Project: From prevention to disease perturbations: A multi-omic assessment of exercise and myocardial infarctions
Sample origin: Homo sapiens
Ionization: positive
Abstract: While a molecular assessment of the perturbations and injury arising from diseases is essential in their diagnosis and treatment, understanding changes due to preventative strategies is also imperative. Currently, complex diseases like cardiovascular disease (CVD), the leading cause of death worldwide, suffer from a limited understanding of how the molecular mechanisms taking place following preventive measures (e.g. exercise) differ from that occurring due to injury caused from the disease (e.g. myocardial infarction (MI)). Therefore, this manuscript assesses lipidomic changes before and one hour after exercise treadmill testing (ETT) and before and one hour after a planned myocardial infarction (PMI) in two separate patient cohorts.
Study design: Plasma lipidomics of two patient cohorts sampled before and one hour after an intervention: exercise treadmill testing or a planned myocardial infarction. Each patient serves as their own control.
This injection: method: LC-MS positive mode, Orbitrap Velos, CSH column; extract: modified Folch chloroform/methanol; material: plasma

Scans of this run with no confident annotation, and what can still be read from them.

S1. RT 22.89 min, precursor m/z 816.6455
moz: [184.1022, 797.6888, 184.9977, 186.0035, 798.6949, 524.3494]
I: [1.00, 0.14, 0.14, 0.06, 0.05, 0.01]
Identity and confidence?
Ion formula probably C46H91NO8P+.

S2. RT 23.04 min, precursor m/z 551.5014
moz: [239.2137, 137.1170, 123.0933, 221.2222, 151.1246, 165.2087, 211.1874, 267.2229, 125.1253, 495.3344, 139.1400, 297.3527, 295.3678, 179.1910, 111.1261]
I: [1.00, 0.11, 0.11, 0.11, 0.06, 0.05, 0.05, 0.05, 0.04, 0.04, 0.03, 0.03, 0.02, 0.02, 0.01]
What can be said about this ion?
Ion formula C35H67O4+; adduct and structure open. A better scan would help confirm this. Some main peaks are unassigned, so the spectrum may be mixed.

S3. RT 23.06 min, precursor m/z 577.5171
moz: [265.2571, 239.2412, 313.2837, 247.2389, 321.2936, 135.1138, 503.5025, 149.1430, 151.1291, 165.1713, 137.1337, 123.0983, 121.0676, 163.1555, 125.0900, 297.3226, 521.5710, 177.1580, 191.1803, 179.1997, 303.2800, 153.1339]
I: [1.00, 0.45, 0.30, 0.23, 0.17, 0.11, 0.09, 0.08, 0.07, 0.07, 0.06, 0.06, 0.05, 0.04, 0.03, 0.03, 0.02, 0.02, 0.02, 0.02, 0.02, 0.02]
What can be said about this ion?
Ion formula probably C37H69O4+. A better scan would help confirm this. Some main peaks are unassigned, so the spectrum may be mixed.

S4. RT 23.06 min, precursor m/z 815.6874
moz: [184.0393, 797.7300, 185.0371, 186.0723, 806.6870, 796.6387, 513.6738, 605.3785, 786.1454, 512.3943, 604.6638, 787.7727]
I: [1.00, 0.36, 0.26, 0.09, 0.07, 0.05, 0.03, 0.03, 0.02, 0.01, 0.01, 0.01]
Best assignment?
Ion formula probably C47H94N2O6P+. The selected precursor is its M+2 isotope peak. Estimated probability 0.51.

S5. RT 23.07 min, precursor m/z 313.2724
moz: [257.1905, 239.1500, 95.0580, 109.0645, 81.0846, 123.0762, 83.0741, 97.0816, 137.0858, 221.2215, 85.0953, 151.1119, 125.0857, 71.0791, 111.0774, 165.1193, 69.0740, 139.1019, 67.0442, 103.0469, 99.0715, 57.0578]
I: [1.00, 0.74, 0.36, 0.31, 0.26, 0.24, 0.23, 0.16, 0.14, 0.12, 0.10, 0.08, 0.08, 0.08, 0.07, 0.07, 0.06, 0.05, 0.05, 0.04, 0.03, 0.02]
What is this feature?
Ion formula probably C19H37O3+. A better scan would help confirm this. Some main peaks are unassigned, so the spectrum may be mixed.

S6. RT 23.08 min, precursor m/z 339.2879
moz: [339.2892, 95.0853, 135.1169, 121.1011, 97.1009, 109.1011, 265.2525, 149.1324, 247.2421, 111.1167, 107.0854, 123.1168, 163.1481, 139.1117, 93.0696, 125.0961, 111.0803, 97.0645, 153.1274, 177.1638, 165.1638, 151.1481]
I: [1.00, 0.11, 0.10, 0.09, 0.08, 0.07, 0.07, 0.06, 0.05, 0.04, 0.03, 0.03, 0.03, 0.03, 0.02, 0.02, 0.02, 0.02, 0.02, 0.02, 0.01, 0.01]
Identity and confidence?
Likely formula C21H40O4 ([M+H-H2O]+, ion C21H39O3+). Estimated probability 0.84.
Peaks: 339.2892 = C21H39O3+ (precursor) | 265.2525 = C18H33O+ loss of C3H6O2 | 247.2421 = C18H31+ loss of C3H8O3 | 177.1638 = C13H21+ | 165.1638 = C12H21+ | 163.1481 = C12H19+ | 153.1274 = C10H17O+ | 151.1481 = C11H19+ | 149.1324 = C11H17+ | 139.1117 = C9H15O+ | 135.1169 = C10H15+ | 125.0961 = C8H13O+ | 123.1168 = C9H15+ | 121.1011 = C9H13+ | 111.1167 = C8H15+ | 111.0803 = C7H11O+ | 109.1011 = C8H13+ | 107.0854 = C8H11+ | 97.1009 = C7H13+ | 97.0645 = C6H9O+ | 95.0853 = C7H11+ | 93.0696 = C7H9+

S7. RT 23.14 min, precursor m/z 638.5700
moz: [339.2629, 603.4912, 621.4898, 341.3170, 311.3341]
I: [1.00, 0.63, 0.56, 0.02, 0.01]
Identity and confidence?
Ion formula probably C39H76NO5+. A better scan would help confirm this. Some main peaks are unassigned, so the spectrum may be mixed.

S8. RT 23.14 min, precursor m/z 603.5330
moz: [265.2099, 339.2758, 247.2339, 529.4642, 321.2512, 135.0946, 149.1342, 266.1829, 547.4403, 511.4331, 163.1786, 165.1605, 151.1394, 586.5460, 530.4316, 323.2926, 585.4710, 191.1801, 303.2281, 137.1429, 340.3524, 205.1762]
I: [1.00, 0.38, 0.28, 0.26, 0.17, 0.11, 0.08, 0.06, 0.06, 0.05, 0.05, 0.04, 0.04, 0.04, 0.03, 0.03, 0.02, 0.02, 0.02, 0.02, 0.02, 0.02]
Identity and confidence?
Ion formula C39H71O4+; adduct and structure open. A better scan would help confirm this. Some main peaks are unassigned, so the spectrum may be mixed.

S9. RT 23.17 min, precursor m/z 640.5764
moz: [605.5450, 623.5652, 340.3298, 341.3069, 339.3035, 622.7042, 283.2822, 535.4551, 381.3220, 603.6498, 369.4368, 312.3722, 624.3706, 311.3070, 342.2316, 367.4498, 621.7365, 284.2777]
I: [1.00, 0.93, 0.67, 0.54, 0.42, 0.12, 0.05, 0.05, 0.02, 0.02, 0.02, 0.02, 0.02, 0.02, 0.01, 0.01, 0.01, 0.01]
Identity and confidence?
Ion formula probably C39H76NO5+. The selected precursor is its M+2 isotope peak.

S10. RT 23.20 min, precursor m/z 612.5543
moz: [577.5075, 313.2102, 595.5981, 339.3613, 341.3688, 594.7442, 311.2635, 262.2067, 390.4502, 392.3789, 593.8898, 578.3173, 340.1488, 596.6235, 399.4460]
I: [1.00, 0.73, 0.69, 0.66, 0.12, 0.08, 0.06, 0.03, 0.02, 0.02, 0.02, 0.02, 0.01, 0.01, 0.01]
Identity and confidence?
Ion formula probably C37H74NO5+.

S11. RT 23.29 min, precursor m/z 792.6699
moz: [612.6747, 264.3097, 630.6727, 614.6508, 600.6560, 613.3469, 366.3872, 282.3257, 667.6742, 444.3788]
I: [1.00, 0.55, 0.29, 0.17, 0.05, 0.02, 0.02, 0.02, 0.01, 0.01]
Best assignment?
Ion formula C48H90NO7+; adduct and structure open. A better scan would help confirm this.

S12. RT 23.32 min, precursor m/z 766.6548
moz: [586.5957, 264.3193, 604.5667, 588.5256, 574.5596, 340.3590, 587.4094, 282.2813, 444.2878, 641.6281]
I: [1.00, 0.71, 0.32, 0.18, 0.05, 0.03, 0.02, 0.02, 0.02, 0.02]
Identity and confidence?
Ion formula C46H88NO7+; adduct and structure open. A better scan would help confirm this.

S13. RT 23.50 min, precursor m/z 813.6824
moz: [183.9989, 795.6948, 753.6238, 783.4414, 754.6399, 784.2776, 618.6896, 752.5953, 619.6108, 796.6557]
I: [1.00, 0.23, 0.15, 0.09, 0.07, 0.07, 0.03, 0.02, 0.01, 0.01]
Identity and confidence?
Ion formula probably C47H94N2O6P+.

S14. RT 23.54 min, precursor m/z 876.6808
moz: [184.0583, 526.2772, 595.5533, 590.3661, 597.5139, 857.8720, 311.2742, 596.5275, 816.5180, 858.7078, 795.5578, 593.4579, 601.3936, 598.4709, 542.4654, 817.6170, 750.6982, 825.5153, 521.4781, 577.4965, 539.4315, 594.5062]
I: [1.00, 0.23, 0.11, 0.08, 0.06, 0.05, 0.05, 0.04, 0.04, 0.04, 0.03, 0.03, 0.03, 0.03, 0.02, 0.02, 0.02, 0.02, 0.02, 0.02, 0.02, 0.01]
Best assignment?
Ion formula probably C52H95NO7P+. A better scan would help confirm this.

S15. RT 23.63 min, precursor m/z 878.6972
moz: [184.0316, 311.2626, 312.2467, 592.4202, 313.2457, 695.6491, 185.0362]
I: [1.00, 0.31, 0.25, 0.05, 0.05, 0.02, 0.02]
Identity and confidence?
Ion formula probably C52H97NO7P+. Estimated probability 0.61.

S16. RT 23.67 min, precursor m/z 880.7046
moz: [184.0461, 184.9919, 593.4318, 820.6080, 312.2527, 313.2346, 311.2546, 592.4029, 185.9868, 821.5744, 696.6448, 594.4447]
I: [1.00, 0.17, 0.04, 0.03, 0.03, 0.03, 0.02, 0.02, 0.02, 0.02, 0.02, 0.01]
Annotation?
Ion formula probably C52H97NO7P+. The selected precursor is its M+2 isotope peak.

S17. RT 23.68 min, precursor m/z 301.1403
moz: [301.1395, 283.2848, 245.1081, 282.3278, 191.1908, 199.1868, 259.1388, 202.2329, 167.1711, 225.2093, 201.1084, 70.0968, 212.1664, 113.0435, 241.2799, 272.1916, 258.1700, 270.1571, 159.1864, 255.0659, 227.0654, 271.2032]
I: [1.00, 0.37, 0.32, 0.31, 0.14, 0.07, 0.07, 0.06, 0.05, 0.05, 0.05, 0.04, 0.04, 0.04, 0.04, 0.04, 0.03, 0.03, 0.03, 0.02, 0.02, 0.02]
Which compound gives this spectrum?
Ion formula probably C16H22NaO4+. A better scan would help confirm this.

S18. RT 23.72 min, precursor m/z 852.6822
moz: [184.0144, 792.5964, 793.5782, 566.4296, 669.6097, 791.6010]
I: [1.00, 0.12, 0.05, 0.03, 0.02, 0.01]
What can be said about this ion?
Ion formula C50H95NO7P+; adduct and structure open. Class: Glycerophospholipids. A better scan would help confirm this. Estimated probability 0.96.

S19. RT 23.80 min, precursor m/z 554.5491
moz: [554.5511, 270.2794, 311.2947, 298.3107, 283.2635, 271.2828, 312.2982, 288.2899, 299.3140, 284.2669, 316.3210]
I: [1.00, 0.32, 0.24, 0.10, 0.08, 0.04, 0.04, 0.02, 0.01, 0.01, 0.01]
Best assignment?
Ion formula probably C35H72NO3+. A better scan would help confirm this. Estimated probability 0.80.
Peaks: 554.5511 = C35H72NO3+ (precursor) | 311.2947 = C20H39O2+ | 298.3107 = C19H40NO+ | 288.2899 = C17H38NO2+ | 283.2635 = C18H35O2+ | 270.2794 = C17H36NO+

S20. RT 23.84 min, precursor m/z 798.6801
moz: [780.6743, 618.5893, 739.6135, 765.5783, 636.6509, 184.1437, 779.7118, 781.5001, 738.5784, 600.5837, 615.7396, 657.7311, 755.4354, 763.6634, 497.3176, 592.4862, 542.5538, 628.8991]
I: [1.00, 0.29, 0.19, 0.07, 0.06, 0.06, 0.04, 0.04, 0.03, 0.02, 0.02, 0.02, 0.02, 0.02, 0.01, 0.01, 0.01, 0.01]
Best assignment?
Ion formula probably C47H92NO8+. A better scan would help confirm this.

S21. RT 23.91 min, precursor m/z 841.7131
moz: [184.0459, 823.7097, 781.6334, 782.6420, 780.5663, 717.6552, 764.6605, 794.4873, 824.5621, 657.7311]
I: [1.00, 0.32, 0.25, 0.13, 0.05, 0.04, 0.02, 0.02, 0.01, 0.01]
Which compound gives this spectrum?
Ion formula C49H98N2O6P+; adduct and structure open. A better scan would help confirm this. Some main peaks are unassigned, so the spectrum may be mixed.

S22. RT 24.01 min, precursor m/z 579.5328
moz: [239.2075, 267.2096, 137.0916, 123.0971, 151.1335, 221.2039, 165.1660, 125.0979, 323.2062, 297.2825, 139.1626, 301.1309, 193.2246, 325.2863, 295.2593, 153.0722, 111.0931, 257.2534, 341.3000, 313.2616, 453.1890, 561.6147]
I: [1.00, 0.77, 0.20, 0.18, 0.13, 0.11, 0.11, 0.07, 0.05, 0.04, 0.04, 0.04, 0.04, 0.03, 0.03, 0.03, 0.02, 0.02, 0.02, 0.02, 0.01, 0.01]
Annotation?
Ion formula C37H71O4+; adduct and structure open. A better scan would help confirm this.
